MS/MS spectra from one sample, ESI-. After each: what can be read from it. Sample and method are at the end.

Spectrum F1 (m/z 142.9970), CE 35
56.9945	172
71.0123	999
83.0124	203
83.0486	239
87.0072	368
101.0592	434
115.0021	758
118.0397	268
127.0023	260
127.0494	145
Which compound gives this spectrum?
Mass differences fit CO to 115.0021. The spectrum may be mixed. Retention time: 6.6 min.

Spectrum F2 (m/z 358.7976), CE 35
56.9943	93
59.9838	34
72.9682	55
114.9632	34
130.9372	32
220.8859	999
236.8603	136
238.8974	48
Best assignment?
Likely inorganic or metal-containing ion. Retention time: 6.6 min.

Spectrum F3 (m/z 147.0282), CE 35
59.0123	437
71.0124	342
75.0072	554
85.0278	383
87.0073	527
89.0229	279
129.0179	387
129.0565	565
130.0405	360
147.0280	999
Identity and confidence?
Mass differences fit H2O to 129.0179, C2H4O2 to 87.0073. Retention time: 6.7 min.

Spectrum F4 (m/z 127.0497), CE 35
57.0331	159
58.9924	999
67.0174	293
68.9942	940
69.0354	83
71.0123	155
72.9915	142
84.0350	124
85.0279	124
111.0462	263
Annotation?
Not annotated. Retention time: 6.8 min.

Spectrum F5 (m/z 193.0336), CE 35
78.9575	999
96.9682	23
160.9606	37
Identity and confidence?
Likely inorganic or metal-containing ion. Retention time: 7.0 min.

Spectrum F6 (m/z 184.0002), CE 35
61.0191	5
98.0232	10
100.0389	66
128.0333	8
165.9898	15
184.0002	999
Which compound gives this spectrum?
Tentative composition C5H2N3O5-. The call may need more than this one scan. Retention time: 7.1 min.

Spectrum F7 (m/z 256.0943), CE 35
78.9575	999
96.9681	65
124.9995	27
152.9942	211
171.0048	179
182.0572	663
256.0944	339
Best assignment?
Composition C8H19NO6P-; not identified further. Much of the strong signal is not assigned to this ion. Retention time: 7.1 min.

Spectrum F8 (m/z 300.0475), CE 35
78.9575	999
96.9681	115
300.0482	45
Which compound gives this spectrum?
Tentative composition C9H11N5O5P-. This ion alone may not settle the call. Much of the strong signal is not assigned to this ion. Retention time: 7.5 min.

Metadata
Sample origin: Mus musculus
MS platform: Thermo Q Exactive Orbitrap
Preparation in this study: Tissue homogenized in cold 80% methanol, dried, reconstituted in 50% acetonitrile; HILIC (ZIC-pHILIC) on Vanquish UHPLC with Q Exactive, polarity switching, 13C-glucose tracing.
Run details: method: HILIC, polarity switching, 13C-glucose tracing; genotype: Akita (diabetic dam); material: placenta; chromatography: HILIC; SeQuant ZIC-HILIC (150 x 2.1mm,5um)
Title: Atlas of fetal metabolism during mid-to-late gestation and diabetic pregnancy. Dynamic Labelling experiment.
